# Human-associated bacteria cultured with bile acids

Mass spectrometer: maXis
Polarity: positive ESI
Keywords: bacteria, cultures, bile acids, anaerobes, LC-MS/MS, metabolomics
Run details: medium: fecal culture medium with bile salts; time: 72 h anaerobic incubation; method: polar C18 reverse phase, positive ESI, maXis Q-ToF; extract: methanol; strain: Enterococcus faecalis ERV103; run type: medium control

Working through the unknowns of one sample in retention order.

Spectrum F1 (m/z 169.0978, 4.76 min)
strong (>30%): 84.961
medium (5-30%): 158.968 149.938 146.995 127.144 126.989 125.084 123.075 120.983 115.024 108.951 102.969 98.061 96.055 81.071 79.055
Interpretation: Best ion formula, uncertain: C8H13N2O2+. A better scan would help confirm this. Some main peaks are unassigned, so the spectrum may be mixed.

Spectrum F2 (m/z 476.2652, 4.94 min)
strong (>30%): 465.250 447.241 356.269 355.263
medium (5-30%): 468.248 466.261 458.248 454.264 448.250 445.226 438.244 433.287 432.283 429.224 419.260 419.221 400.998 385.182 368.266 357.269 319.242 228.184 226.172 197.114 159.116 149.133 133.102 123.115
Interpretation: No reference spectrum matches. No formula scored well. Low-mass fragments fit 159.116 C12H15+, 149.133 C11H17+.

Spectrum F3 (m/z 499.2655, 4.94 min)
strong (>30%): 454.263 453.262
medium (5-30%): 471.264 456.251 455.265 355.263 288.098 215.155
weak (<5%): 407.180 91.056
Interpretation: Best ion formula, uncertain: C27H40NaO7+. A better scan would help confirm this. Estimated probability 0.78.
Assigned peaks: 355.263 C24H35O2+; 453.262 C26H38NaO5+ loss of CH2O2

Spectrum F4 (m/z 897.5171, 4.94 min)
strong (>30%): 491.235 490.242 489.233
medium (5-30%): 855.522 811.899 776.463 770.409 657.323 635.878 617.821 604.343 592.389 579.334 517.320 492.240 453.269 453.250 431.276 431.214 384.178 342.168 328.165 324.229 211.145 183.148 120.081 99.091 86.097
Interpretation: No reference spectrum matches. No formula scored well. Low-mass fragments fit 120.081 C8H10N+, 99.091 C5H11N2+, 86.097 C5H12N+. Often a marker: 120.081 (phenylalanine immonium); isomers are possible.

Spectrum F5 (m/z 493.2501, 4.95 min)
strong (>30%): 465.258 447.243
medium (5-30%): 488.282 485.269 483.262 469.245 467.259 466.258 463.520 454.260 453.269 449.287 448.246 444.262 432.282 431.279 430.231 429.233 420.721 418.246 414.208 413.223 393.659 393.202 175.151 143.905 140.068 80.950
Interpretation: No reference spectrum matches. No formula scored well. Neutral losses: CH2O2 to 447.243, CH2O2 + H2O to 429.233.

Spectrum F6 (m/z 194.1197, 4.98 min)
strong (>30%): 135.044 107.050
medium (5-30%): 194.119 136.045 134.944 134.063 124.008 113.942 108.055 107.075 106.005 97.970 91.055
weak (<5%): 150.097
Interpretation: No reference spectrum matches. No formula scored well. Low-mass fragments fit 107.050 C7H7O+, 91.055 C7H7+.

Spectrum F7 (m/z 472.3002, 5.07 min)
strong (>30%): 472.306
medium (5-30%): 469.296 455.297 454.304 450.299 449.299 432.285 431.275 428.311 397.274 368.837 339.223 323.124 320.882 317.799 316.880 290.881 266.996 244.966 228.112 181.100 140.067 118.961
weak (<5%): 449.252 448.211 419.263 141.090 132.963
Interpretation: Best ion formula, uncertain: C26H43NNaO5+. A better scan would help confirm this.

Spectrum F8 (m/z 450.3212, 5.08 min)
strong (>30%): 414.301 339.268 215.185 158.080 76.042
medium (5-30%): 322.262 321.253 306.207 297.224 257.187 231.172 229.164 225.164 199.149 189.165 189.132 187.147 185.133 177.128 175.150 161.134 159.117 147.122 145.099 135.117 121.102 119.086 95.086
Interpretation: Ion C26H44NO5+, likely [M+H]+ of C26H43NO5; structure open.
